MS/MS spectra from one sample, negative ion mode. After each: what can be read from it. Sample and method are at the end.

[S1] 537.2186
59.014  93 (C2H3O2-)
68.996  100
71.014  16 (C3H3O2-)
73.029  11 (C3H5O2-)
85.030  8 (C4H5O2-)
87.009  7 (C3H3O3-)
89.025  8 (C3H5O3-)
101.024  9 (C4H5O3-)
109.030  4
112.986  43
113.025  5 (C5H5O3-)
153.020  3
207.140  4
209.118  5 (C12H17O3-)
225.150  7 (C13H21O3-)
227.129  22 (C12H19O4-)
249.063  3
267.073  5 (C9H15O9-)
267.111  7
269.140  3
287.151  10 (C14H23O6-)
304.256  3
309.084  4
Which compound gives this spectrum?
Tentative composition C23H37O14-. Estimated probability 0.58. The spectrum may be mixed. It comes off at 6.1 min. Energy setting: 60.

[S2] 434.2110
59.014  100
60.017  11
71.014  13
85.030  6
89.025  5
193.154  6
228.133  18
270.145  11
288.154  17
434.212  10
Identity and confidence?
C20H33O10-; most likely C20H34O10 as [M-H]-. No structure assigned. The selected precursor is its M+1 isotope peak. Estimated probability 0.92. It comes off at 6.1 min. Energy setting: 60.

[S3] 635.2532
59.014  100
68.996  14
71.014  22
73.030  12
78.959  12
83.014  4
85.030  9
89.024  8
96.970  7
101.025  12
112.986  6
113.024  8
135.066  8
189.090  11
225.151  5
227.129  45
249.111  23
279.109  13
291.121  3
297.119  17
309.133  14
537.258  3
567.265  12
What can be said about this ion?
By mass alone: 135.066 C5H11O4-, 113.024 C5H5O3-, 101.025 C4H5O3-, 89.024 C3H5O3-, 85.030 C4H5O2-, 73.030 C3H5O2-, 71.014 C3H3O2-, 59.014 C2H3O2-. It comes off at 6.1 min. Energy setting: 60.

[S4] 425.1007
143.050  19 (C10H7O-)
159.081  4
183.082  4
185.061  16 (C12H9O2-)
227.072  100 (C14H11O3-)
What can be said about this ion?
[M+Cl]- of C20H22O8; probably Piceid, OCC1OC(Oc2cc(O)cc(C=Cc3ccc(O)cc3)c2)C(O)C(O)C1O or a near isomer. Estimated probability 0.72. It comes off at 6.2 min. Energy setting: 60.
Ranked candidates for C20H22O8 [M+Cl]-: Piceid, OCC1OC(Oc2cc(O)cc(C=Cc3ccc(O)cc3)c2)C(O)C(O)C1O 0.72 | E-Resveratroloside, OCC1OC(Oc2ccc(C=Cc3cc(O)cc(O)c3)cc2)C(O)C(O)C1O 0.17 | none of these 0.11

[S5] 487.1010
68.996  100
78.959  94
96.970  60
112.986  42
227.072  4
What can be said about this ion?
Reads as inorganic or metal-containing ion. Estimated probability 0.65. It comes off at 6.2 min. Energy setting: 60.

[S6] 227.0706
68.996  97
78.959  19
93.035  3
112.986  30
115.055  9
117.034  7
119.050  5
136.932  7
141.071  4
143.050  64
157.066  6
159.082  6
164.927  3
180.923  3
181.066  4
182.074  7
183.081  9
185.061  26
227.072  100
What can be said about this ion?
Ion formula C14H11O3-; adduct and structure open. It comes off at 6.2 min. Energy setting: 60.

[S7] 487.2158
68.996  100 (CH2NaO2-)
78.959  33
96.970  21
112.986  40 (C2H2NaO4-)
What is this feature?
Tentative composition C21H36NaO11-. Another ion of the same compound would help confirm this. Estimated probability 0.73. It comes off at 6.2 min. Energy setting: 60.

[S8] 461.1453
59.014  18 (C2H3O2-)
68.996  11
71.014  7 (C3H3O2-)
87.009  6 (C3H3O3-)
93.035  26 (C6H5O-)
117.035  25 (C8H5O-)
123.045  44 (C7H7O2-)
132.022  7
145.030  32 (C9H5O2-)
153.056  22 (C8H9O3-)
160.017  8
173.046  10 (C7H9O5-)
191.056  18 (C7H11O6-)
214.998  8
216.007  10
242.993  12
255.030  46
270.989  27
283.025  7
285.005  8
287.150  6
298.983  9
299.991  100
307.083  10 (C15H15O7-)
313.000  18
314.007  10
315.015  73
446.088  13
Identity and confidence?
Tentative composition C23H25O10-. Estimated probability 0.61. The spectrum may be mixed. It comes off at 6.2 min. Energy setting: 60.

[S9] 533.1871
50.051  9
59.014  100 (C2H3O2-)
68.996  56
69.945  11
71.014  71 (C3H3O2-)
78.959  22
85.029  20 (C4H5O2-)
89.024  60 (C3H5O3-)
96.969  19
101.025  17 (C4H5O3-)
112.986  27
125.025  26 (C6H5O3-)
135.046  34 (C8H7O2-)
150.032  11 (C8H6O3-•)
161.097  15 (C11H13O-)
163.040  56 (C9H7O3-)
178.064  23 (C10H10O3-•)
187.113  15 (C13H15O-)
193.088  19 (C11H13O3-)
209.022  13
315.869  14
316.872  13
491.764  16
Best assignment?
Tentative composition C23H33O14-. Another ion of the same compound would help confirm this. Estimated probability 0.75. It comes off at 6.2 min. Energy setting: 60.

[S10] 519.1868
68.996  24
71.014  3
93.035  16 (C6H5O-)
100.934  5
105.034  3
108.021  4
109.029  10 (C6H5O2-)
112.986  7
117.035  5 (C8H5O-)
121.030  52 (C7H5O2-)
122.038  7
123.045  4
133.030  5 (C8H5O2-)
134.037  6
135.045  8 (C8H7O2-)
136.017  11 (C7H4O3-•)
137.025  28 (C7H5O3-)
147.046  4 (C9H7O2-)
151.040  7 (C8H7O3-)
161.025  3
162.033  5
163.040  6 (C9H7O3-)
175.041  5 (C10H7O3-)
177.057  3
179.035  4 (C9H7O4-)
342.111  45 (C19H18O6-•)
357.089  3
357.135  100 (C20H21O6-)
Which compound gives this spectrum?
Tentatively COc1ccc(C2OCC3C(c4ccc(OC5OC(CO)C(O)C(O)C5O)c(O)c4)OCC23)cc1OC or a related isomer (C26H32O11, [M-H]-). Estimated probability 0.51. It comes off at 6.3 min. Energy setting: 60.

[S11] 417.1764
57.034  10 (C3H5O-)
59.014  57 (C2H3O2-)
71.014  44 (C3H3O2-)
73.029  9 (C3H5O2-)
78.959  6
83.014  4 (C4H3O2-)
85.030  19 (C4H5O2-)
89.025  76 (C3H5O3-)
96.970  4
101.024  19 (C4H5O3-)
113.025  12 (C5H5O3-)
119.035  3
139.077  11 (C8H11O2-)
161.045  5 (C6H9O5-)
182.037  8
183.046  14 (C12H7O2-)
183.103  17 (C10H15O3-)
185.025  5
211.039  5 (C13H7O3-)
225.113  7 (C12H17O4-)
227.035  100 (C13H7O4-)
233.067  5 (C9H13O7-)
251.077  66 (C9H15O8-)
255.030  76
284.033  71
285.042  14
287.151  4 (C14H23O6-)
417.176  45 (C19H29O10- precursor)
What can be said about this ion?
Tentative composition C19H29O10-. Estimated probability 0.76. The spectrum may be mixed. It comes off at 6.3 min. Energy setting: 60.

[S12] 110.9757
78.959  9
79.957  56
80.965  5 (HO3S-)
95.952  13
110.976  100 (CH3O4S- precursor)
Which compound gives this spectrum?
[M-H]- of CH4O4S, probably Methyl bisulfate, COS(=O)(=O)O. Class: Organic sulfuric acids and derivatives. Estimated probability 0.81. It comes off at 6.3 min. Energy setting: 60.
Ranked candidates for CH4O4S [M-H]-: Methyl bisulfate, COS(=O)(=O)O 0.81 | none of these 0.19

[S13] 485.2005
68.996  100 (CH2NaO2-)
112.986  39 (C2H2NaO4-)
Annotation?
Ion formula C21H34NaO11-; adduct and structure open. Another ion of the same compound would help confirm this. Estimated probability 0.97. It comes off at 6.4 min. Energy setting: 60.

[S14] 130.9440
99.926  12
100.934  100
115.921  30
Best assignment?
Reads as inorganic or metal-containing ion. Estimated probability 0.80. It comes off at 6.4 min. Energy setting: 60.

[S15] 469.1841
78.959  100 (O3P-)
96.970  60 (H2O4P-)
What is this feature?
C19H34O11P-; most likely C19H35O11P as [M-H]-. No structure assigned. Estimated probability 0.73. It comes off at 6.4 min. Energy setting: 60.

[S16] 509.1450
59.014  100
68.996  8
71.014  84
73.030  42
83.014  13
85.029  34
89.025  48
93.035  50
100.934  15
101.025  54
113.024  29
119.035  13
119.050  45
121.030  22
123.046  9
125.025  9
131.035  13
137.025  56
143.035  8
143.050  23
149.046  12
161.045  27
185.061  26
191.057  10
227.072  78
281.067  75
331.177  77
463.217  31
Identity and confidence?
Tentative formulas, best first: C27H25O10- 0.88. The first would be C27H26O10 as [M-H]-. Under C27H25O10-: assigned ions: 281.067 C13H13O7-, 227.072 C14H11O3-, 191.057 C7H11O6-, 185.061 C12H9O2-, 161.045 C6H9O5-, 149.046 C5H9O5-, 143.050 C10H7O-, 143.035 C6H7O4-, 137.025 C7H5O3-, 131.035 C5H7O4-, 125.025 C6H5O3-, 123.046 C7H7O2-, 121.030 C7H5O2-, 119.050 C8H7O-, 119.035 C4H7O4-, 113.024 C5H5O3-, 101.025 C4H5O3-, 93.035 C6H5O-, 89.025 C3H5O3-, 85.029 C4H5O2-, 83.014 C4H3O2-, 73.030 C3H5O2-, 71.014 C3H3O2-, 59.014 C2H3O2-. The spectrum may be mixed. It comes off at 6.4 min. Energy setting: 60.

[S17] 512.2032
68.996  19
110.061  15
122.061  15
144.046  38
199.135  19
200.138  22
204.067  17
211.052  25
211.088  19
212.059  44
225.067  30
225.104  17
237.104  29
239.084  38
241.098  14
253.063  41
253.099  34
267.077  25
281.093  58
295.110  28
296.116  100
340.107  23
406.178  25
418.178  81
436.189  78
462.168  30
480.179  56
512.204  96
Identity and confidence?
Losses from the precursor: CH4O to 480.179. By mass alone: 122.061 C7H8NO-, 110.061 C6H8NO-. It comes off at 6.4 min. Energy setting: 60.

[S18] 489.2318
68.996  100 (CH2NaO2-)
112.986  41 (C2H2NaO4-)
What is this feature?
Tentative composition C21H38NaO11-. Another ion of the same compound would help confirm this. Estimated probability 0.78. It comes off at 6.6 min. Energy setting: 60.

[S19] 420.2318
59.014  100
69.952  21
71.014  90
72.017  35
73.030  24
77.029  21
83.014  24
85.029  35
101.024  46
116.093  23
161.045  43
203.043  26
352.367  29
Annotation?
Tentative composition C20H35O9-. The selected precursor is its M+1 isotope peak. Estimated probability 0.77. It comes off at 6.7 min. Energy setting: 60.

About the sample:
Species: Quercus ilex
Mass spectrometer: Thermo Q Exactive Orbitrap
Study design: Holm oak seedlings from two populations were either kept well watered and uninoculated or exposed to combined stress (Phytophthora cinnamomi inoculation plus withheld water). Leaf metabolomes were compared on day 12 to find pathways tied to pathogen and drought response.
Treatment: control (watered, not inoculated)
Material: leaf
Time: day 12
Method: negative mode
This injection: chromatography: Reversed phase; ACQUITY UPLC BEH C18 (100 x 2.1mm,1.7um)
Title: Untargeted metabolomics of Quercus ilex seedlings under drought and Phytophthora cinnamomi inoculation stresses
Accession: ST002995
